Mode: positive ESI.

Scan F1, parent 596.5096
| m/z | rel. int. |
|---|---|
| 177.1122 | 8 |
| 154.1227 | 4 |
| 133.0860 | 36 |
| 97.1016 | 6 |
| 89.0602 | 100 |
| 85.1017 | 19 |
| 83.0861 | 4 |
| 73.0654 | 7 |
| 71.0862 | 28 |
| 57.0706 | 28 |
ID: Tentatively CCCCCCCCCCCCCCCCCCOCCOCCOCCOCCOCCOCCOCCO or a related isomer (C32H66O8, [M+NH4]+). Class: Organooxygen compounds. Confidence 0.50. Eluted at 11.9 min.
Ranked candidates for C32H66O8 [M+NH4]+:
CCCCCCCCCCCCCCCCCCOCCOCCOCCOCCOCCOCCOCCO 50%
other 50%
Peaks:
m/z 57.0706 C4H9+
m/z 71.0862 C5H11+
m/z 73.0654 C4H9O+
m/z 83.0861 C6H11+
m/z 85.1017 C6H13+
m/z 97.1016 C7H13+
m/z 154.1227 C9H16NO+

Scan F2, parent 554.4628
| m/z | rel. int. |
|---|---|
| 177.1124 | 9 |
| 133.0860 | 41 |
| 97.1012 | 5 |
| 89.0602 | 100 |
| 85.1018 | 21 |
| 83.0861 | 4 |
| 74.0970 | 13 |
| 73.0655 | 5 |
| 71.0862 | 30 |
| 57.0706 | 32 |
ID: Tentatively CCCCCCCCCCCCCCCOCCOCCOCCOCCOCCOCCOCCO or a related isomer (C29H60O8, [M+NH4]+). Confidence 0.64. Eluted at 11.1 min.
Ranked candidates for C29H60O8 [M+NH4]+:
CCCCCCCCCCCCCCCOCCOCCOCCOCCOCCOCCOCCO 64%
other 36%
Peaks:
m/z 57.0706 C4H9+
m/z 71.0862 C5H11+
m/z 73.0655 C4H9O+
m/z 83.0861 C6H11+
m/z 85.1018 C6H13+
m/z 97.1012 C7H13+

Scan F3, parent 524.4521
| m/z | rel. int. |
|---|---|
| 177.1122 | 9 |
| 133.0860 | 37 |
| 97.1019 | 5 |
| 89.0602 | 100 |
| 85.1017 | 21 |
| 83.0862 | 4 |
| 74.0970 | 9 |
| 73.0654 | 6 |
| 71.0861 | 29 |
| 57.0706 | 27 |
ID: Tentatively CCCCCCCCCCCCCCCCOCCOCCOCCOCCOCCOCCO or a related isomer (C28H58O7, [M+NH4]+). Class: Organooxygen compounds. Confidence 0.67. Eluted at 11.4 min.
Ranked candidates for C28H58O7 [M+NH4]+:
CCCCCCCCCCCCCCCCOCCOCCOCCOCCOCCOCCO 67%
other 33%
Peaks:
m/z 57.0706 C4H9+
m/z 71.0861 C5H11+
m/z 73.0654 C4H9O+
m/z 83.0862 C6H11+
m/z 85.1017 C6H13+
m/z 97.1019 C7H13+

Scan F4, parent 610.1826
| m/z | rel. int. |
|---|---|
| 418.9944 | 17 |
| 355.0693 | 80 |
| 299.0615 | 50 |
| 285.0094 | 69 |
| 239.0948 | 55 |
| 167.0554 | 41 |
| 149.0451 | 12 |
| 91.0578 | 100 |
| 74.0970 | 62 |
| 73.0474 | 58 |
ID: Reads as siloxane background ion. Confidence 0.95. Eluted at 11.5 min.

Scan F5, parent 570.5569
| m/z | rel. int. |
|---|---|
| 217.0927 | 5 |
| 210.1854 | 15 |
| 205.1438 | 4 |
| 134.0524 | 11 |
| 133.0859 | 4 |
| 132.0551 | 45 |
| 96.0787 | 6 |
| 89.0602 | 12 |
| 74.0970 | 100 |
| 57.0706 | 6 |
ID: Low-mass fragments fit 89.0602 C4H9O2+, 74.0970 C4H12N+. Formula: undetermined. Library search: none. Eluted at 11.5 min.

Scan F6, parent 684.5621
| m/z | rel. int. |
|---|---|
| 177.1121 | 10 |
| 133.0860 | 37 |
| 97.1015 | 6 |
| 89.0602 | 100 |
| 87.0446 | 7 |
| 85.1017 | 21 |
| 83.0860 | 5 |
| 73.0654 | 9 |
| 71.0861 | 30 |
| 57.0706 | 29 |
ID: Tentatively CCCCCCCCCCCCCCCCCCOCCOCCOCCOCCOCCOCCOCCOCCOCCO or a related isomer (C36H74O10, [M+NH4]+). Confidence 0.55. Eluted at 11.9 min.
Ranked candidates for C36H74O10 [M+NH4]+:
CCCCCCCCCCCCCCCCCCOCCOCCOCCOCCOCCOCCOCCOCCOCCO 55%
other 45%
Peaks:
m/z 57.0706 C4H9+
m/z 71.0861 C5H11+
m/z 73.0654 C4H9O+
m/z 83.0860 C6H11+
m/z 85.1017 C6H13+
m/z 87.0446 C4H7O2+
m/z 97.1015 C7H13+

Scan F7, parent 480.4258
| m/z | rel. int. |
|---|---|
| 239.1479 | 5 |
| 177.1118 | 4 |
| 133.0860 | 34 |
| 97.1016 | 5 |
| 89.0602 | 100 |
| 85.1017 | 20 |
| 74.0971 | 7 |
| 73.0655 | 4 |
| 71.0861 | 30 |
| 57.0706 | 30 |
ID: Tentatively 2-[2-[2-[2-(2-hexadecoxyethoxy)ethoxy]ethoxy]ethoxy]ethanol, CCCCCCCCCCCCCCCCOCCOCCOCCOCCOCCO or a related isomer (C26H54O6, [M+NH4]+). Class: Organooxygen compounds. Confidence 0.59. Eluted at 11.4 min.
Ranked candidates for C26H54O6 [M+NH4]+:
2-[2-[2-[2-(2-hexadecoxyethoxy)ethoxy]ethoxy]ethoxy]ethanol, CCCCCCCCCCCCCCCCOCCOCCOCCOCCOCCO 59%
other 41%
Peaks:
m/z 57.0706 C4H9+
m/z 71.0861 C5H11+
m/z 73.0655 C4H9O+
m/z 85.1017 C6H13+
m/z 97.1016 C7H13+

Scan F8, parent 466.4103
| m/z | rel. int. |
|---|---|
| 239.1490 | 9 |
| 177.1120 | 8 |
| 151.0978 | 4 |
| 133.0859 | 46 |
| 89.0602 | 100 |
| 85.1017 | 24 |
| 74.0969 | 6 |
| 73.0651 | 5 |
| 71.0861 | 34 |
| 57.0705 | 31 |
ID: Tentatively CCCCCCCCCCCCCCCOCCOCCOCCOCCOCCO or a related isomer (C25H52O6, [M+NH4]+). Class: Organooxygen compounds. Confidence 0.55. Eluted at 11.1 min.
Ranked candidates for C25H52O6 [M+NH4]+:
CCCCCCCCCCCCCCCOCCOCCOCCOCCOCCO 55%
other 45%
Peaks:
m/z 57.0705 C4H9+
m/z 71.0861 C5H11+
m/z 73.0651 C4H9O+
m/z 85.1017 C6H13+
m/z 151.0978 C6H15O4+
m/z 239.1490 C10H23O6+

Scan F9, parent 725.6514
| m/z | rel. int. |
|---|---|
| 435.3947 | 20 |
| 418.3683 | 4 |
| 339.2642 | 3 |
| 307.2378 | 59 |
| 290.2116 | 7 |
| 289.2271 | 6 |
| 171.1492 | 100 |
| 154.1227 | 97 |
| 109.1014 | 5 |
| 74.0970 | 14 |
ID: Low-mass fragments fit 171.1492 C9H19N2O+, 154.1227 C9H16NO+, 109.1014 C8H13+, 74.0970 C4H12N+. Formula: undetermined. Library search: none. Eluted at 11.1 min.

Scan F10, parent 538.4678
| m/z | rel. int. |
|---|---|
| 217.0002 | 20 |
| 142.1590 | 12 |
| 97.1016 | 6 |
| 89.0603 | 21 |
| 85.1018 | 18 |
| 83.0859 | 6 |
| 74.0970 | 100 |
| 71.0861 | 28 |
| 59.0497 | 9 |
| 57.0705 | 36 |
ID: Best ion formula, uncertain: C29H64NO7+. Confidence 0.80. Eluted at 11.4 min.
Peaks:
m/z 57.0705 C4H9+
m/z 59.0497 C3H7O+
m/z 71.0861 C5H11+
m/z 83.0859 C6H11+
m/z 85.1018 C6H13+
m/z 97.1016 C7H13+

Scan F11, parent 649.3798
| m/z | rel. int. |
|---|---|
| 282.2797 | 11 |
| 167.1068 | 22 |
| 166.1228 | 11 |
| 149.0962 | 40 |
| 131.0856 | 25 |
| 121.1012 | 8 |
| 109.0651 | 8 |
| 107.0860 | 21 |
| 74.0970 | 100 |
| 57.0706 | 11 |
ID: Low-mass fragments fit 166.1228 C10H16NO+, 149.0962 C10H13O+, 131.0856 C10H11+, 121.1012 C9H13+, 109.0651 C7H9O+, 107.0860 C8H11+, 74.0970 C4H12N+. Formula: undetermined. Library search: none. Eluted at 11.5 min.

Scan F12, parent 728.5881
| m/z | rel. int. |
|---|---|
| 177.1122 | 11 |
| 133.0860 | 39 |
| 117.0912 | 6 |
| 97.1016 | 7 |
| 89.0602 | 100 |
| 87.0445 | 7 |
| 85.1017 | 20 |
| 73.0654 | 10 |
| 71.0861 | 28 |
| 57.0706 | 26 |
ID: Tentatively CCCCCCCCCCCCCCCCCCOCCOCCOCCOCCOCCOCCOCCOCCOCCOCCO or a related isomer (C38H78O11, [M+NH4]+). Confidence 0.70. Eluted at 11.9 min.
Ranked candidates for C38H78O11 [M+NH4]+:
CCCCCCCCCCCCCCCCCCOCCOCCOCCOCCOCCOCCOCCOCCOCCOCCO 70%
other 30%
Peaks:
m/z 57.0706 C4H9+
m/z 71.0861 C5H11+
m/z 73.0654 C4H9O+
m/z 85.1017 C6H13+
m/z 87.0445 C4H7O2+
m/z 97.1016 C7H13+
m/z 117.0912 C6H13O2+

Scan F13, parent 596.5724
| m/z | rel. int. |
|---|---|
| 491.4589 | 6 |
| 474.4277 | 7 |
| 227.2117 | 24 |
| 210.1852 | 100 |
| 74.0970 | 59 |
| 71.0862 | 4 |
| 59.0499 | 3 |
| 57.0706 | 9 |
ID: Low-mass fragments fit 74.0970 C4H12N+. Formula candidates: C36H74N3O3+ (score 0.10, explains 63%). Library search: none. Eluted at 11.5 min.

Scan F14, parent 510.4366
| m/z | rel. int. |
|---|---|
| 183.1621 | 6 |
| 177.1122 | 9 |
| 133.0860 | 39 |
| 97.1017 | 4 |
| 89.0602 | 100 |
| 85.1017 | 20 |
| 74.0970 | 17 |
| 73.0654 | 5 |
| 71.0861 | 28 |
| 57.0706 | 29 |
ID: Tentatively CCCCCCCCCCCCCCCOCCOCCOCCOCCOCCOCCO or a related isomer (C27H56O7, [M+NH4]+). Class: Organooxygen compounds. Confidence 0.64. Eluted at 11.1 min.
Ranked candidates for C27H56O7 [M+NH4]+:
CCCCCCCCCCCCCCCOCCOCCOCCOCCOCCOCCO 64%
other 36%
Peaks:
m/z 57.0706 C4H9+
m/z 71.0861 C5H11+
m/z 73.0654 C4H9O+
m/z 85.1017 C6H13+
m/z 97.1017 C7H13+

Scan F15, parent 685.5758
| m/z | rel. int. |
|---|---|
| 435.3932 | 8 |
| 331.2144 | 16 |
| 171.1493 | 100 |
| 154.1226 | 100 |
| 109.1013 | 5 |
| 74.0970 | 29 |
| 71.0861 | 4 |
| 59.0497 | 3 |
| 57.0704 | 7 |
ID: Low-mass fragments fit 171.1493 C9H19N2O+, 154.1226 C9H16NO+, 109.1013 C8H13+, 74.0970 C4H12N+, 57.0704 C4H9+. Formula: undetermined. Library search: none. Eluted at 11.1 min.

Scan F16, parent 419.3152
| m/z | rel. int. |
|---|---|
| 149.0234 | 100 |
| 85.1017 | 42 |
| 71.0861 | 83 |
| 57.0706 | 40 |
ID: C26H43O4+; most likely C26H42O4 as [M+H]+. No structure assigned. Confidence 0.99. Eluted at 11.7 min.
Ranked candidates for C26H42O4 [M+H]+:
Diisononyl phthalate, CC(C)CCCCCCOC(=O)c1ccccc1C(=O)OCCCCCCC(C)C 30%
Bis(3,5,5-trimethylhexyl) phthalate, CC(CCOC(=O)c1ccccc1C(=O)OCCC(C)CC(C)(C)C)CC(C)(C)C 5%
bis(2,4-dimethylheptyl) benzene-1,2-dicarboxylate, CCCC(C)CC(C)COC(=O)c1ccccc1C(=O)OCC(C)CC(C)CCC 3%
other 62%
Peaks:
m/z 57.0706 C4H9+
m/z 71.0861 C5H11+
m/z 85.1017 C6H13+
m/z 149.0234 C8H5O3+

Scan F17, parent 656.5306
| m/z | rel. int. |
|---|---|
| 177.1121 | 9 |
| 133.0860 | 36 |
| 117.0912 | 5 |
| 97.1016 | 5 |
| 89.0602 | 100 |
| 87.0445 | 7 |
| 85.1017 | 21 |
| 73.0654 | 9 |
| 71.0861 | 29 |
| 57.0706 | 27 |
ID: Likely CCCCCCCCCCCCCCCCOCCOCCOCCOCCOCCOCCOCCOCCOCCO or a close isomer (C34H70O10, [M+NH4]+). Class: Organooxygen compounds. Confidence 0.71. Eluted at 11.3 min.
Ranked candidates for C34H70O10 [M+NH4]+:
CCCCCCCCCCCCCCCCOCCOCCOCCOCCOCCOCCOCCOCCOCCO 71%
other 29%
Peaks:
m/z 57.0706 C4H9+
m/z 71.0861 C5H11+
m/z 73.0654 C4H9O+
m/z 85.1017 C6H13+
m/z 87.0445 C4H7O2+
m/z 97.1016 C7H13+
m/z 117.0912 C6H13O2+

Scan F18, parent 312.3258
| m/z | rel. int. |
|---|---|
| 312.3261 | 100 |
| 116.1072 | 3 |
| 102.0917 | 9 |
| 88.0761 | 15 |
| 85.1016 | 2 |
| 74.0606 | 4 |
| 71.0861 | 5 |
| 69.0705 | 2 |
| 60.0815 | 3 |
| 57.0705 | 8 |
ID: Tentatively Icosanamide, CCCCCCCCCCCCCCCCCCCC(N)=O or a related isomer (C20H41NO, [M+H]+). Class: Fatty Acyls. Confidence 0.53. Eluted at 11.8 min.
Ranked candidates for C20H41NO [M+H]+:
Icosanamide, CCCCCCCCCCCCCCCCCCCC(N)=O 35%
other 65%
Peaks:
m/z 57.0705 C4H9+
m/z 60.0815 C3H10N+
m/z 69.0705 C5H9+
m/z 71.0861 C5H11+
m/z 74.0606 C3H8NO+
m/z 85.1016 C6H13+
m/z 88.0761 C4H10NO+
m/z 102.0917 C5H12NO+
m/z 116.1072 C6H14NO+
m/z 312.3261 C20H42NO+ precursor

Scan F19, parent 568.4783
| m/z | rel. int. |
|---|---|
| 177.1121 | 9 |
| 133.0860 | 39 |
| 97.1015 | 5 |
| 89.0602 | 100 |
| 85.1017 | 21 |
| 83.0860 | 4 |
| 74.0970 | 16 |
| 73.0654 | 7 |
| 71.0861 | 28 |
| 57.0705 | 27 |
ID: Tentatively CCCCCCCCCCCCCCCCOCCOCCOCCOCCOCCOCCOCCO or a related isomer (C30H62O8, [M+NH4]+). Class: Organooxygen compounds. Confidence 0.66. Eluted at 11.3 min.
Ranked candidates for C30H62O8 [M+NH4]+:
CCCCCCCCCCCCCCCCOCCOCCOCCOCCOCCOCCOCCO 66%
other 34%
Peaks:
m/z 57.0705 C4H9+
m/z 71.0861 C5H11+
m/z 73.0654 C4H9O+
m/z 83.0860 C6H11+
m/z 85.1017 C6H13+
m/z 97.1015 C7H13+

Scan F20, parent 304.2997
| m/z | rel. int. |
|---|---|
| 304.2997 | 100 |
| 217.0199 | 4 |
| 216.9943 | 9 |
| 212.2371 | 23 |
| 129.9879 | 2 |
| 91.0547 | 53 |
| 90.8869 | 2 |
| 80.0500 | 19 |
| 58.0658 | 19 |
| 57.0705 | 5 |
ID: Tentatively Benzododecinium, CCCCCCCCCCCC[N+](C)(C)Cc1ccccc1 or a related isomer (C21H38N, [M]+). Confidence 0.69. Eluted at 11.6 min.
Ranked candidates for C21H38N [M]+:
Benzododecinium, CCCCCCCCCCCC[N+](C)(C)Cc1ccccc1 69%
Cetylpyridinium, CCCCCCCCCCCCCCCC[n+]1ccccc1 6%
other 25%
Peaks:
m/z 57.0705 C4H9+
m/z 58.0658 C3H8N+
m/z 80.0500 C5H6N+
m/z 91.0547 C7H7+
m/z 212.2371 C14H30N+ loss of C7H8
m/z 304.2997 C21H38N+ precursor

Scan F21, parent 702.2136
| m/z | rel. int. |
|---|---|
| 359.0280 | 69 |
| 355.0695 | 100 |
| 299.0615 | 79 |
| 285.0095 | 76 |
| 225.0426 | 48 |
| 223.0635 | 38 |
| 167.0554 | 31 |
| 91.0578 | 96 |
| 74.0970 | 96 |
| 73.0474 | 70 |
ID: Reads as siloxane background ion. Confidence 0.95. Eluted at 11.5 min.

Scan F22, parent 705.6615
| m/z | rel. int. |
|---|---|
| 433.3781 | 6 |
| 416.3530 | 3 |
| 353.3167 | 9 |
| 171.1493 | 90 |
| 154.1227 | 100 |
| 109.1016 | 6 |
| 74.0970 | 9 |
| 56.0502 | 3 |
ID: Low-mass fragments fit 171.1493 C9H19N2O+, 154.1227 C9H16NO+, 109.1016 C8H13+, 74.0970 C4H12N+. Formula candidates: C43H85N4O3+ (score 0.21, explains 83%). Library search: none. Eluted at 11.9 min.

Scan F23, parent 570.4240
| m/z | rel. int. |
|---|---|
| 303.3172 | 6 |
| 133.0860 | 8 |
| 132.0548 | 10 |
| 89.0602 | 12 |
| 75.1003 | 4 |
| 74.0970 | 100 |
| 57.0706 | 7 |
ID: Low-mass fragments fit 133.0860 C6H13O3+, 89.0602 C4H9O2+, 74.0970 C4H12N+. Formula: undetermined. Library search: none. Eluted at 11.6 min.

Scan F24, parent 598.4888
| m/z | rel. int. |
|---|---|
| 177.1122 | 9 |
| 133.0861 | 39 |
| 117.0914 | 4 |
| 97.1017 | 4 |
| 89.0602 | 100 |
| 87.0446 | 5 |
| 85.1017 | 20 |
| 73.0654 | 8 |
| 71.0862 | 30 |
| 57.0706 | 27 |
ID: Tentatively CCCCCCCCCCCCCCCOCCOCCOCCOCCOCCOCCOCCOCCO or a related isomer (C31H64O9, [M+NH4]+). Confidence 0.65. Eluted at 11.1 min.
Ranked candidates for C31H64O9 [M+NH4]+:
CCCCCCCCCCCCCCCOCCOCCOCCOCCOCCOCCOCCOCCO 65%
other 35%
Peaks:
m/z 57.0706 C4H9+
m/z 71.0862 C5H11+
m/z 73.0654 C4H9O+
m/z 85.1017 C6H13+
m/z 87.0446 C4H7O2+

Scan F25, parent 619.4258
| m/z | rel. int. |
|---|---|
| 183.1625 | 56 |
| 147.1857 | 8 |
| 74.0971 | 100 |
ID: Low-mass fragments fit 74.0971 C4H12N+. Formula candidates: C42H55N2O2+ (score 0.53, explains 79%). If right, neutral C42H54N2O2, [M+H]+. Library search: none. Eluted at 11.0 min.

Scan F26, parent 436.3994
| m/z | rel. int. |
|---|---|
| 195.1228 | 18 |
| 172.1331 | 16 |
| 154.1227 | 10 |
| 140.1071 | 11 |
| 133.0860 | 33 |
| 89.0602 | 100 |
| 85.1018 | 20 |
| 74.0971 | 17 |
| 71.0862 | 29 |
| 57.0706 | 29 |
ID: Tentatively 2-[2-[2-(2-hexadecoxyethoxy)ethoxy]ethoxy]ethanol, CCCCCCCCCCCCCCCCOCCOCCOCCOCCO or a related isomer (C24H50O5, [M+NH4]+). Confidence 0.61. Eluted at 11.4 min.
Ranked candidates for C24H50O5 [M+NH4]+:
2-[2-[2-(2-hexadecoxyethoxy)ethoxy]ethoxy]ethanol, CCCCCCCCCCCCCCCCOCCOCCOCCOCCO 61%
other 39%
Peaks:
m/z 57.0706 C4H9+
m/z 71.0862 C5H11+
m/z 85.1018 C6H13+
m/z 154.1227 C9H16NO+
m/z 172.1331 C9H18NO2+
m/z 195.1228 C8H19O5+

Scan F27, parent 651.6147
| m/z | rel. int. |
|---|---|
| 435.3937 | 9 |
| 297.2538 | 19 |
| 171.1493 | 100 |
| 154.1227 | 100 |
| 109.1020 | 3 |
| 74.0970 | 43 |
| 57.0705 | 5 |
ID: Low-mass fragments fit 171.1493 C9H19N2O+, 154.1227 C9H16NO+, 74.0970 C4H12N+. Formula candidates: C39H79N4O3+ (score 0.12, explains 69%). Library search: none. Eluted at 11.3 min.

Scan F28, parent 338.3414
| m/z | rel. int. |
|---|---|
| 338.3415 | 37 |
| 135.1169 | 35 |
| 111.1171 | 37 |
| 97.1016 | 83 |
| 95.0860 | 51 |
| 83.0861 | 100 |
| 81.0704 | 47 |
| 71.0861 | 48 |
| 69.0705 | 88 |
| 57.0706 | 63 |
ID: C22H44NO+; most likely C22H43NO as [M+H]+. No structure assigned. Class: Fatty Acyls. Confidence 0.94. Eluted at 11.7 min.
Peaks:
m/z 57.0706 C4H9+
m/z 69.0705 C5H9+
m/z 71.0861 C5H11+
m/z 81.0704 C6H9+
m/z 83.0861 C6H11+
m/z 95.0860 C7H11+
m/z 97.1016 C7H13+
m/z 111.1171 C8H15+
m/z 135.1169 C10H15+
m/z 338.3415 C22H44NO+ precursor

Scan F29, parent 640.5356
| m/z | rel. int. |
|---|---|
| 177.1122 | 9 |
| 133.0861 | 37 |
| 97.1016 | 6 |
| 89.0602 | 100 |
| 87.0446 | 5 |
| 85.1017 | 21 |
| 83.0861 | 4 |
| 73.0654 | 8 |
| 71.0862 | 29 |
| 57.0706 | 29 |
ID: Tentatively CCCCCCCCCCCCCCCCCCOCCOCCOCCOCCOCCOCCOCCOCCO or a related isomer (C34H70O9, [M+NH4]+). Class: Organooxygen compounds. Confidence 0.62. Eluted at 11.9 min.
Ranked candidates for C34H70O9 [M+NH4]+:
CCCCCCCCCCCCCCCCCCOCCOCCOCCOCCOCCOCCOCCOCCO 62%
other 38%
Peaks:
m/z 57.0706 C4H9+
m/z 71.0862 C5H11+
m/z 73.0654 C4H9O+
m/z 83.0861 C6H11+
m/z 85.1017 C6H13+
m/z 87.0446 C4H7O2+
m/z 97.1016 C7H13+

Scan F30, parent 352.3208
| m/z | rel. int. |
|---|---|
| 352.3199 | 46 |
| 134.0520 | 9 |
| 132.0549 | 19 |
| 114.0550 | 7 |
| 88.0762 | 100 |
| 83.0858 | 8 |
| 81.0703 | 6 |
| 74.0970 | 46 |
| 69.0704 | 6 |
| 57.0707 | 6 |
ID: C22H42NO2+; most likely C22H41NO2 as [M+H]+. No structure assigned. Confidence 0.78. Eluted at 11.2 min.
Ranked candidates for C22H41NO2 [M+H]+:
1-morpholin-4-yloctadec-9-en-1-one, CCCCCCCCC=CCCCCCCCC(=O)N1CCOCC1 11%
N-(4-oxobutyl)octadec-9-enamide, CCCCCCCCC=CCCCCCCCC(=O)NCCCC=O 5%
N-(3-oxobutyl)octadec-9-enamide, CCCCCCCCC=CCCCCCCCC(=O)NCCC(C)=O 4%
other 80%
Peaks:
m/z 57.0707 C4H9+
m/z 69.0704 C5H9+
m/z 74.0970 C4H12N+
m/z 81.0703 C6H9+
m/z 83.0858 C6H11+
m/z 88.0762 C4H10NO+
m/z 114.0550 C5H8NO2+
m/z 352.3199 C22H42NO2+ precursor

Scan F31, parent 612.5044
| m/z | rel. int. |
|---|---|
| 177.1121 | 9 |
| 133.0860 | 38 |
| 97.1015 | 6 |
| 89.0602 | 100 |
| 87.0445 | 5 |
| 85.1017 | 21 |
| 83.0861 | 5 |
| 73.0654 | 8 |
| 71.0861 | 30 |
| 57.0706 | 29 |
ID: Tentatively CCCCCCCCCCCCOCCOCCOCCOCCOCCOCCOCCOCCOCCCC or a related isomer (C32H66O9, [M+NH4]+). Class: Organooxygen compounds. Confidence 0.65. Eluted at 11.3 min.
Ranked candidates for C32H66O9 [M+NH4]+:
CCCCCCCCCCCCOCCOCCOCCOCCOCCOCCOCCOCCOCCCC 65%
CCCCCCCCCCCCCCCCOCCOCCOCCOCCOCCOCCOCCOCCO 4%
other 31%
Peaks:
m/z 57.0706 C4H9+
m/z 71.0861 C5H11+
m/z 73.0654 C4H9O+
m/z 83.0861 C6H11+
m/z 85.1017 C6H13+
m/z 87.0445 C4H7O2+
m/z 97.1015 C7H13+

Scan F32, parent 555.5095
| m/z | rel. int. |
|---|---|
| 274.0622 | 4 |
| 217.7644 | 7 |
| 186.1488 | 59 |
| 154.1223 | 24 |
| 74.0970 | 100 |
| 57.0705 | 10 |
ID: Low-mass fragments fit 74.0970 C4H12N+, 57.0705 C4H9+. Formula: undetermined. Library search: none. Eluted at 11.5 min.

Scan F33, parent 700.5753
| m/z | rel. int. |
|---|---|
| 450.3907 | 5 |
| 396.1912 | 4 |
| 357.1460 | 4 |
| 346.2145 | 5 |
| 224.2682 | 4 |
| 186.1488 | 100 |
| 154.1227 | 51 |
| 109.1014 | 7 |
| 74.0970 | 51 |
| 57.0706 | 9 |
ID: Low-mass fragments fit 154.1227 C9H16NO+, 109.1014 C8H13+, 74.0970 C4H12N+. Formula: undetermined. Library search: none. Eluted at 11.6 min.

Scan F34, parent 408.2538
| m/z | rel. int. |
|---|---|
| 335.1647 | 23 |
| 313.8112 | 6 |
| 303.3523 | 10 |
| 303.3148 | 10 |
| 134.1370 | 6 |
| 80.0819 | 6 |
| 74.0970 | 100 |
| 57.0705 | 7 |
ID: Formula candidates: C26H34NO3+ (score 0.53, explains 56%). If right, neutral C26H33NO3, [M+H]+. Under C26H34NO3+: main product ions: 335.1647 C22H23O3+, 74.0970 C4H12N+, 57.0705 C4H9+. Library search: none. Eluted at 11.6 min.

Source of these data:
Source given for the study: environmental samples
Acquired on: Q Exactive HF
Preparation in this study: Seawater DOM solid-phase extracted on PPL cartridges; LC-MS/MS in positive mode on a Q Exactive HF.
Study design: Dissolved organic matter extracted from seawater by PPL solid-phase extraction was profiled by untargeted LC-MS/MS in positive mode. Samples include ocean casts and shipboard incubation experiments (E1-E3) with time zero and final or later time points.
This injection: method: LC-MS/MS positive mode, Q Exactive HF; material: seawater dissolved organic matter; setting: incubation experiment E3; extract: PPL solid-phase extraction
Title: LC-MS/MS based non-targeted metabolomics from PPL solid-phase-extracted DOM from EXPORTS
